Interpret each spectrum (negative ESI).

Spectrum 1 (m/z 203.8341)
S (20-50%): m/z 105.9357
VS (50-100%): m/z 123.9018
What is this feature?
Reads as inorganic or metal-containing ion. Confidence 0.80. It comes off at 1.1 min. CE 77.

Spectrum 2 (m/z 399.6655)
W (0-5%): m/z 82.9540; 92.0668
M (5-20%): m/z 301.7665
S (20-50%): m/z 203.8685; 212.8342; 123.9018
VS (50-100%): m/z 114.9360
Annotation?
Reads as inorganic or metal-containing ion. Confidence 0.80. It comes off at 1.1 min. CE 77.

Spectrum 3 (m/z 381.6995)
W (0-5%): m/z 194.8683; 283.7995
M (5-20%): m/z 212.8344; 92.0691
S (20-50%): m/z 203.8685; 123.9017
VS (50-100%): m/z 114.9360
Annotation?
Reads as inorganic or metal-containing ion. Confidence 0.80. It comes off at 1.1 min. CE 77.

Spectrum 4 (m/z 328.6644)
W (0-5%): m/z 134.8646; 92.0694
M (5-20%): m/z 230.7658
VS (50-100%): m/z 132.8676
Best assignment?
Reads as inorganic or metal-containing ion. Confidence 0.80. It comes off at 1.1 min. CE 77.

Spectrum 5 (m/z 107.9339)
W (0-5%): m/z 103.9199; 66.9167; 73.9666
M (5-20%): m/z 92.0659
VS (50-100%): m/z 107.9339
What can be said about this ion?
Reads as inorganic or metal-containing ion. Confidence 0.65. It comes off at 1.1 min. CE 77.

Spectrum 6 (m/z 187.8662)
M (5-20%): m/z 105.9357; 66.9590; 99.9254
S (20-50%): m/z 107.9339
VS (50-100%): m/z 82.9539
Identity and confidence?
Reads as inorganic or metal-containing ion. Confidence 0.80. It comes off at 1.1 min. CE 77.

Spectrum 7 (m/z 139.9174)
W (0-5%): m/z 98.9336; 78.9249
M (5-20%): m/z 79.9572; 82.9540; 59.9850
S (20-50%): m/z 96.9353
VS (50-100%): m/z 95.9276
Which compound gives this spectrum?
Reads as inorganic or metal-containing ion. Confidence 0.80. It comes off at 1.1 min. CE 77.

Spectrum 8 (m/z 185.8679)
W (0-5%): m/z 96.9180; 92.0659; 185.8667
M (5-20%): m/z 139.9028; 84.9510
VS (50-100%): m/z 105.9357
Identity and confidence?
Reads as inorganic or metal-containing ion. Confidence 0.80. It comes off at 1.1 min. CE 77.

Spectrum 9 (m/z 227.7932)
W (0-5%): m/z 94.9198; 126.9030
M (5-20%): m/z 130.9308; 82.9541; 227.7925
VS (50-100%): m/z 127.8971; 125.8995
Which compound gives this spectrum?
Reads as inorganic or metal-containing ion. Confidence 0.80. It comes off at 1.1 min. CE 77.

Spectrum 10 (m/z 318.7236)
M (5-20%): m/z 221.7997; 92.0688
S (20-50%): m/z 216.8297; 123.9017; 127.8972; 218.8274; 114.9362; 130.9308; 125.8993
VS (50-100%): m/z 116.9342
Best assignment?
Reads as inorganic or metal-containing ion. Confidence 0.80. It comes off at 1.1 min. CE 77.

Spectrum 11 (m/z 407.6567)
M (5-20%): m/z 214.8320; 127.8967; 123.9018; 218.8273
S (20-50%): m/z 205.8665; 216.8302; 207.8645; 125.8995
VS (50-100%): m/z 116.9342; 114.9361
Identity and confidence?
Reads as inorganic or metal-containing ion. Confidence 0.80. It comes off at 1.1 min. CE 77.

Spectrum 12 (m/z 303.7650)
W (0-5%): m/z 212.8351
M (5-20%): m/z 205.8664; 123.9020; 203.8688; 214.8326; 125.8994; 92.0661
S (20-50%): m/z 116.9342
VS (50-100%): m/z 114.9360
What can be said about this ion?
Reads as inorganic or metal-containing ion. Confidence 0.80. It comes off at 1.2 min. CE 77.

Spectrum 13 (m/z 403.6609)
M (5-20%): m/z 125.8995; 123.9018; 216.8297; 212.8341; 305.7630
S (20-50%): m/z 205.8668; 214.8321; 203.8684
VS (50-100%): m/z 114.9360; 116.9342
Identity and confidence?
Reads as inorganic or metal-containing ion. Confidence 0.80. It comes off at 1.2 min. CE 77.

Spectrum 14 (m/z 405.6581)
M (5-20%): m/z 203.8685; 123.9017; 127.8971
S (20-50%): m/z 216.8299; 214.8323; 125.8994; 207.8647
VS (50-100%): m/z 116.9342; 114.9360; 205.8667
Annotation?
Reads as inorganic or metal-containing ion. Confidence 0.80. It comes off at 1.2 min. CE 77.

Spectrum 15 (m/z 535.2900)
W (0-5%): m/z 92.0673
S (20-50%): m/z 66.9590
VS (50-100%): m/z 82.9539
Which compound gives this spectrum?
Tentative formulas, best first: C24H44ClN4O7- 0.11. It comes off at 1.2 min. CE 77.

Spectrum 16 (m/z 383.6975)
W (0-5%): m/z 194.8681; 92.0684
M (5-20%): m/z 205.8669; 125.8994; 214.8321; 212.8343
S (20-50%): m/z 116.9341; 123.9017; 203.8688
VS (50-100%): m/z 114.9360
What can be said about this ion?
Reads as inorganic or metal-containing ion. Confidence 0.80. It comes off at 1.2 min. CE 77.

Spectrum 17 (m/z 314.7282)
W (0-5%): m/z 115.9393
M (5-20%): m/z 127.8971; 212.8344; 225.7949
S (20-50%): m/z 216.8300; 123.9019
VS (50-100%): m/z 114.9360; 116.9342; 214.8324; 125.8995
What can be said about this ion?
Reads as inorganic or metal-containing ion. Confidence 0.80. It comes off at 1.3 min. CE 77.

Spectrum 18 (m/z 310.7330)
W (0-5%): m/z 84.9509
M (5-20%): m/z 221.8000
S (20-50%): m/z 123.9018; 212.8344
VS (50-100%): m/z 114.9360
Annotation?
Reads as inorganic or metal-containing ion. Confidence 0.80. It comes off at 1.3 min. CE 77.

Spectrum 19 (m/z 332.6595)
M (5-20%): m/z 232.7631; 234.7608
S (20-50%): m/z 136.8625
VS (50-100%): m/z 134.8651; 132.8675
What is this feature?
Reads as inorganic or metal-containing ion. Confidence 0.80. It comes off at 1.3 min. CE 77.

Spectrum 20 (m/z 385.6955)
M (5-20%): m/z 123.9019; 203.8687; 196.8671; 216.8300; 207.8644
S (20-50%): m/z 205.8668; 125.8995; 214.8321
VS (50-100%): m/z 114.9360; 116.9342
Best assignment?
Reads as inorganic or metal-containing ion. Confidence 0.80. It comes off at 1.3 min. CE 77.

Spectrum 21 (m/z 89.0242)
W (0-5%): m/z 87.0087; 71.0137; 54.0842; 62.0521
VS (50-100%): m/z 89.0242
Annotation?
[M-H]- of C3H6O3; best candidate, uncertain: Lactic acid, CC(O)C(=O)O. It comes off at 1.3 min. CE 77.

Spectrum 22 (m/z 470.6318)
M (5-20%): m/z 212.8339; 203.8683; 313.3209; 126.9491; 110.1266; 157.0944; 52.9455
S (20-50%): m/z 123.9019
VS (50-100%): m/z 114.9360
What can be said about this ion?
Reads as inorganic or metal-containing ion. Confidence 0.80. It comes off at 1.4 min. CE 77.

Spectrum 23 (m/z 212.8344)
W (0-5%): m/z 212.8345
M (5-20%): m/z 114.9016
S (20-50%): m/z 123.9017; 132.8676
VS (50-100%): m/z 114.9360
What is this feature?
Reads as inorganic or metal-containing ion. Confidence 0.80. It comes off at 1.4 min. CE 77.

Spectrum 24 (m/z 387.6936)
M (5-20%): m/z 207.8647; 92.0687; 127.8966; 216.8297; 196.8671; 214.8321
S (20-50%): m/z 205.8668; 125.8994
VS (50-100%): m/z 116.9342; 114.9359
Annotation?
Reads as inorganic or metal-containing ion. Confidence 0.80. It comes off at 1.4 min. CE 77.

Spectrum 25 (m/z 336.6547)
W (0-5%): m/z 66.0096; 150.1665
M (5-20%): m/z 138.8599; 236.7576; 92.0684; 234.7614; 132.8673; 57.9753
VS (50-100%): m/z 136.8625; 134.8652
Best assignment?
Reads as inorganic or metal-containing ion. Confidence 0.80. It comes off at 1.4 min. CE 77.

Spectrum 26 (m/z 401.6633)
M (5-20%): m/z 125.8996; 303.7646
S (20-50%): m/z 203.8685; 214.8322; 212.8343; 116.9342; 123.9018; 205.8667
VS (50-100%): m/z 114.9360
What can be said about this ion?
Reads as inorganic or metal-containing ion. Confidence 0.80. It comes off at 1.4 min. CE 77.

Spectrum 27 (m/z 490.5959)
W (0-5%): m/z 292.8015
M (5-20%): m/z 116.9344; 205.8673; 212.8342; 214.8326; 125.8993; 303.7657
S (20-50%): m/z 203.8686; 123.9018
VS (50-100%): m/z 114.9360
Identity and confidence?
Reads as inorganic or metal-containing ion. Confidence 0.80. It comes off at 1.4 min. CE 77.

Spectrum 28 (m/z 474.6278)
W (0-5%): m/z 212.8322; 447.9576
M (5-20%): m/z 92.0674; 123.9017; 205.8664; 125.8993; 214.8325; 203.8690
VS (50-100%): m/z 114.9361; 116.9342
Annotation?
Reads as inorganic or metal-containing ion. Confidence 0.80. It comes off at 1.5 min. CE 77.

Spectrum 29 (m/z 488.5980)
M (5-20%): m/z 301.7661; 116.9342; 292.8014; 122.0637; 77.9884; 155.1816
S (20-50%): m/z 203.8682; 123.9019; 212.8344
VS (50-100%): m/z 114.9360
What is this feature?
Reads as inorganic or metal-containing ion. Confidence 0.80. It comes off at 1.5 min. CE 77.

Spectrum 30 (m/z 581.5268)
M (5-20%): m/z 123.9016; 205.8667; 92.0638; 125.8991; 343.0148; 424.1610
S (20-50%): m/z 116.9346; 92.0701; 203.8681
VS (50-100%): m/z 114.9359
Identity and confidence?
Reads as inorganic or metal-containing ion. Confidence 0.80. It comes off at 1.5 min. CE 77.

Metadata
MS platform: Thermo Q Exactive Orbitrap
Method: MS/MS negative mode
Run type: pooled QC
Sample: material: Cultured cells; chromatography: HILIC; SeQuant ZIC-pHILIC (150 x 4.2 mm, 5 um)
Data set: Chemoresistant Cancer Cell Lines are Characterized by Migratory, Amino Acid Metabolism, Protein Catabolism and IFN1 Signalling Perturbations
